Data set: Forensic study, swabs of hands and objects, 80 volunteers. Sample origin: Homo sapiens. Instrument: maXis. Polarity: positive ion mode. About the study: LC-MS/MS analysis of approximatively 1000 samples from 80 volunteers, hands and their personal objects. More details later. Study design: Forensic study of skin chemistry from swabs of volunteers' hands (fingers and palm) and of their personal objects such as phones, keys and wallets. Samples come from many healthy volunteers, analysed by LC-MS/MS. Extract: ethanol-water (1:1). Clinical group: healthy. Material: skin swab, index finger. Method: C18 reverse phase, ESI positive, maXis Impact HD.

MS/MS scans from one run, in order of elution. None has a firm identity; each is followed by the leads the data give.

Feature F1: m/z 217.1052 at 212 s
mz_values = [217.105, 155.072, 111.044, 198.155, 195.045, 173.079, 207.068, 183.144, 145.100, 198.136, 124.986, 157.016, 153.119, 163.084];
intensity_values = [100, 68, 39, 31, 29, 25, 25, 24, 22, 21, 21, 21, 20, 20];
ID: Ion formula probably C10H17O5+. The call may need more than this one scan. Some main peaks are unassigned, so the spectrum may be mixed.

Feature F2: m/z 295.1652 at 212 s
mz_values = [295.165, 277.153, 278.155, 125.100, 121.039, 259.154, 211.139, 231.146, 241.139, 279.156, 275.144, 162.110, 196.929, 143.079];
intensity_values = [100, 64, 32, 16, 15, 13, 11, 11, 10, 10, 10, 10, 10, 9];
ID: Ion formula probably C15H23N2O4+. A better scan would help confirm this.

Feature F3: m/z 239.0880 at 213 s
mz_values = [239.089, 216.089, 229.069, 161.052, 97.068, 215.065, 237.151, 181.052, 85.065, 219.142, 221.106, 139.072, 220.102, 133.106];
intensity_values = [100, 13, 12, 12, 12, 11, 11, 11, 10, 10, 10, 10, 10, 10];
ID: Ion formula probably C10H16NaO5+. Another ion of the same compound would help confirm this.

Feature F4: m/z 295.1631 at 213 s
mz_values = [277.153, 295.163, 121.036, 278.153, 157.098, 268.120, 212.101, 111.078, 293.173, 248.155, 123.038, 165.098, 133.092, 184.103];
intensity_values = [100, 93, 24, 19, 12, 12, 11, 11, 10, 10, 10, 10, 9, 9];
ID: Ion C15H23N2O4+, likely [M+H]+ of C15H22N2O4; structure open. A better scan would help confirm this.
Fragment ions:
- m/z 295.163 C15H23N2O4+ (precursor)
- m/z 277.153 C15H21N2O3+ loss of H2O

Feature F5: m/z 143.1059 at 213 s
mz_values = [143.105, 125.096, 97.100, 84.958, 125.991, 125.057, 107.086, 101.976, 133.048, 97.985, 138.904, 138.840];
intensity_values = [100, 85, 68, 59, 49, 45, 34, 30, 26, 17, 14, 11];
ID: Composition C8H15O2+; not identified further. A better scan would help confirm this.

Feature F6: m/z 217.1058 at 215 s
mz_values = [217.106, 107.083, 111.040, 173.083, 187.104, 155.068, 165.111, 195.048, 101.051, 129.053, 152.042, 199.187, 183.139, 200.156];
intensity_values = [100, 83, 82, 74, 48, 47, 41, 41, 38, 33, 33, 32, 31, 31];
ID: Ion formula probably C10H17O5+. Another ion of the same compound would help confirm this. Some main peaks are unassigned, so the spectrum may be mixed.

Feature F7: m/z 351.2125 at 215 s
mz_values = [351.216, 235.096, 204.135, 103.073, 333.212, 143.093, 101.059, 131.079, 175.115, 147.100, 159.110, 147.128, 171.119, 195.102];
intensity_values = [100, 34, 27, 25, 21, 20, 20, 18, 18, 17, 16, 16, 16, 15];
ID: Ion formula probably C18H32NaO5+. The call may need more than this one scan.

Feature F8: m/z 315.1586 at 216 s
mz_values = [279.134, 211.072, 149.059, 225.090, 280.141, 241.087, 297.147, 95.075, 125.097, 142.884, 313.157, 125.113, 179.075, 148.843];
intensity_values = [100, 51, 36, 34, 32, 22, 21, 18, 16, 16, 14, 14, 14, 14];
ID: Ion C19H23O4+, likely [M+H]+ of C19H22O4; structure open. Some main peaks are unassigned, so the spectrum may be mixed.

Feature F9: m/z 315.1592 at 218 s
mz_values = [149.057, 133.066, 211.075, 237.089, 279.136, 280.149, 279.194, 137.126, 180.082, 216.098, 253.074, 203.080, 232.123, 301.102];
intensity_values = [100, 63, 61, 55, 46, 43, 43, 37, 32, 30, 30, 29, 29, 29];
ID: Composition C19H23O4+; not identified further. A better scan would help confirm this. Some main peaks are unassigned, so the spectrum may be mixed.

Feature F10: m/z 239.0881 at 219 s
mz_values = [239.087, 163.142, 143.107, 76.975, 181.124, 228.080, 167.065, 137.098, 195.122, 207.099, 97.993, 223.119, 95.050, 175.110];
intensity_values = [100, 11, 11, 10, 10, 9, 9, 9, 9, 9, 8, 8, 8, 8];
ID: Ion formula probably C10H16NaO5+. Another ion of the same compound would help confirm this.

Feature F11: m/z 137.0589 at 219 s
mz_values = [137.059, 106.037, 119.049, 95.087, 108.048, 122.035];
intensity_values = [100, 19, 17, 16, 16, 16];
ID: Ion C8H9O2+, likely [M+H]+ of C8H8O2; structure open.

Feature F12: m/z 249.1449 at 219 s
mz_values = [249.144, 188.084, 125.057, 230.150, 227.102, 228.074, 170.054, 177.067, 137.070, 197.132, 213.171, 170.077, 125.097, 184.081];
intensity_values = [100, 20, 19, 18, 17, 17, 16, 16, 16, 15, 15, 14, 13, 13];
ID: Ion formula probably C13H22NaO3+. A better scan would help confirm this. Some main peaks are unassigned, so the spectrum may be mixed.

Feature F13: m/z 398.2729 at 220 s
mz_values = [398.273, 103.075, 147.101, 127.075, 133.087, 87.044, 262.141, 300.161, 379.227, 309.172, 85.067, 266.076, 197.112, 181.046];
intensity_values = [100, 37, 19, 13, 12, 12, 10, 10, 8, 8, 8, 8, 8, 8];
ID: Ion formula probably C18H40NO8+.

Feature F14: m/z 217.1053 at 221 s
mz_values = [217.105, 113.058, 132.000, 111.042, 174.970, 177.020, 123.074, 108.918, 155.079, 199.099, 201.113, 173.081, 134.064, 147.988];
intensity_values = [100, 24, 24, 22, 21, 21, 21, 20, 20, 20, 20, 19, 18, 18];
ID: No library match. Formula: undetermined.

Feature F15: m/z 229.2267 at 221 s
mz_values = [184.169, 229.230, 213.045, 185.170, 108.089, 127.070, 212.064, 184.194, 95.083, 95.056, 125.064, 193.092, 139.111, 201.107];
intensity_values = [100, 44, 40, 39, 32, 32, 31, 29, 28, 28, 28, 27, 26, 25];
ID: Composition C13H29N2O+; not identified further. A better scan would help confirm this. Some main peaks are unassigned, so the spectrum may be mixed.

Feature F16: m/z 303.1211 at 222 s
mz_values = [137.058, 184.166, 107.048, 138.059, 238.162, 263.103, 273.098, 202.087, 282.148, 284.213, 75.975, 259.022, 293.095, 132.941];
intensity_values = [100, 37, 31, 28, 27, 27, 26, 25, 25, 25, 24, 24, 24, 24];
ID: Ion formula probably C17H19O5+. Some main peaks are unassigned, so the spectrum may be mixed.

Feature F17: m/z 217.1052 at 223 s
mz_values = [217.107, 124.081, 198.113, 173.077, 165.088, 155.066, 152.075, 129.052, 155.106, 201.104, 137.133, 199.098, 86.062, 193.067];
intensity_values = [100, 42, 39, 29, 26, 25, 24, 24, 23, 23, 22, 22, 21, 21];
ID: Ion formula probably C10H17O5+. The call may need more than this one scan. Some main peaks are unassigned, so the spectrum may be mixed.

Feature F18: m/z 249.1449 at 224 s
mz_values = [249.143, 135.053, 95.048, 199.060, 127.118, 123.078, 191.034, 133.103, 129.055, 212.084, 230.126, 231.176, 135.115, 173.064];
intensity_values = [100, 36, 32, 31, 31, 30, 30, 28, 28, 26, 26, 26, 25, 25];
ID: Ion formula probably C13H22NaO3+. A better scan would help confirm this. Some main peaks are unassigned, so the spectrum may be mixed.

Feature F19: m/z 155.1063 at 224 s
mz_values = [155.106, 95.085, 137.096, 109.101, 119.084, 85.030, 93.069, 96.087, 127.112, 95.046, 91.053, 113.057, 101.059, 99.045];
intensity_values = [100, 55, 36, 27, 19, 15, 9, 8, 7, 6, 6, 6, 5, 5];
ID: Ion C9H15O2+, likely [M+H]+ of C9H14O2; structure open.
Ranked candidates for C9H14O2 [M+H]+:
- 0.13 5-pent-1-enyloxolan-2-one, CCCC=CC1CCC(=O)O1
- 0.04 5-(3-methylbut-1-enyl)oxolan-2-one, CC(C)C=CC1CCC(=O)O1
- 0.83 other
Fragment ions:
- m/z 155.106 C9H15O2+ (precursor)
- m/z 137.096 C9H13O+ loss of H2O
- m/z 127.112 C8H15O+ loss of CO
- m/z 109.101 C8H13+ loss of CH2O2
- m/z 101.059 C5H9O2+ loss of C4H6
- m/z 99.045 C5H7O2+ loss of C4H8
- m/z 95.085 C7H11+ loss of C2H4O2
- m/z 93.069 C7H9+ loss of C2H6O2
- m/z 91.053 C7H7+ loss of C2H8O2

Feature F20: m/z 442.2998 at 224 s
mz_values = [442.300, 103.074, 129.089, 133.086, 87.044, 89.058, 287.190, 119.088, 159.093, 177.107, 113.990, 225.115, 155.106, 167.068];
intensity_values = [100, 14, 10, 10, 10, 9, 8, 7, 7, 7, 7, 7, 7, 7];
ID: Ion formula probably C20H44NO9+. Another ion of the same compound would help confirm this.

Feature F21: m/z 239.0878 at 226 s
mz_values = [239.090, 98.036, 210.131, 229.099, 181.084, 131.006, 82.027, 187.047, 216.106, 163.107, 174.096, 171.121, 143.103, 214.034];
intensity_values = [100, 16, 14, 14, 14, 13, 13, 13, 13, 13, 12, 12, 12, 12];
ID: Ion formula probably C10H16NaO5+. Another ion of the same compound would help confirm this. Some main peaks are unassigned, so the spectrum may be mixed.

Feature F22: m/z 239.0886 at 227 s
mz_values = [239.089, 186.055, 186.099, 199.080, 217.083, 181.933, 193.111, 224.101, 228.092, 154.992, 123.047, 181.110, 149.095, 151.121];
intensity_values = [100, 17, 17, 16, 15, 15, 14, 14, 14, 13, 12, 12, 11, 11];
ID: Ion formula probably C10H16NaO5+. Another ion of the same compound would help confirm this. Some main peaks are unassigned, so the spectrum may be mixed.

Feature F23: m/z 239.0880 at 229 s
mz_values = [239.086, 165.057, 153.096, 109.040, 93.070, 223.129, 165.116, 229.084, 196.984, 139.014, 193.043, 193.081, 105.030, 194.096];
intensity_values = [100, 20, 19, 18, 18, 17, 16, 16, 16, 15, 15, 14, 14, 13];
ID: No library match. Formula: undetermined. By mass alone: 93.070 C7H9+.

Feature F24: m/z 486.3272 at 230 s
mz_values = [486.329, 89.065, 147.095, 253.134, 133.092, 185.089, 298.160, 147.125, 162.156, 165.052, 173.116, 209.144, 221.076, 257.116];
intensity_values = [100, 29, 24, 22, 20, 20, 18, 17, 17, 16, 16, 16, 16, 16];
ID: Ion formula probably C22H48NO10+. Another ion of the same compound would help confirm this. Some main peaks are unassigned, so the spectrum may be mixed.

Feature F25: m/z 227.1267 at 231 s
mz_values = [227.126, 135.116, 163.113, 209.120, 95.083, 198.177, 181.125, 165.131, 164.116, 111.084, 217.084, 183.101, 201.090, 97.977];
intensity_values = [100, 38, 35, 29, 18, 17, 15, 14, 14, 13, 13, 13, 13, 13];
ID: Composition C12H19O4+; not identified further. Some main peaks are unassigned, so the spectrum may be mixed.

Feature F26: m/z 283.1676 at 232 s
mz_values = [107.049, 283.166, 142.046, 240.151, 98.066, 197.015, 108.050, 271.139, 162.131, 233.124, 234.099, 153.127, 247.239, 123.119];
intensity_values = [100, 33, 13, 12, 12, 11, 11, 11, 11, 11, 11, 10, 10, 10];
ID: Ion formula probably C19H23O2+. A better scan would help confirm this.
Fragment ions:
- m/z 283.166 C19H23O2+ (precursor)
- m/z 240.151 C17H20O+•
- m/z 153.127 C10H17O+ loss of C9H6O
- m/z 107.049 C7H7O+ loss of C12H16O

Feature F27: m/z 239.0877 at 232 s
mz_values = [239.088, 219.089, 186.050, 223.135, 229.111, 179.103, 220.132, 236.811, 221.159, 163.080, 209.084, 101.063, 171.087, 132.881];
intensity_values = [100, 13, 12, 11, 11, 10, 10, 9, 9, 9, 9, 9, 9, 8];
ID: Ion formula probably C10H16NaO5+. Another ion of the same compound would help confirm this.

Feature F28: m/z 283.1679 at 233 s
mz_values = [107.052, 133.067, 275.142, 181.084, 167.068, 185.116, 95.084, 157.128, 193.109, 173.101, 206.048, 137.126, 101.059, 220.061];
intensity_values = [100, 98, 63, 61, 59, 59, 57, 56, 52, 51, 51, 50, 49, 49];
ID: Ion formula probably C19H23O2+. A better scan would help confirm this. Some main peaks are unassigned, so the spectrum may be mixed.

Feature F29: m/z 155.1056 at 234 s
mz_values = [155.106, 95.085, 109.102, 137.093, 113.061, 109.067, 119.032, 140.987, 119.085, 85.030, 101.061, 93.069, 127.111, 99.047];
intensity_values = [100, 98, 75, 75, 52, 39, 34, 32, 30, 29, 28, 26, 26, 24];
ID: Composition C9H15O2+; not identified further. A better scan would help confirm this.
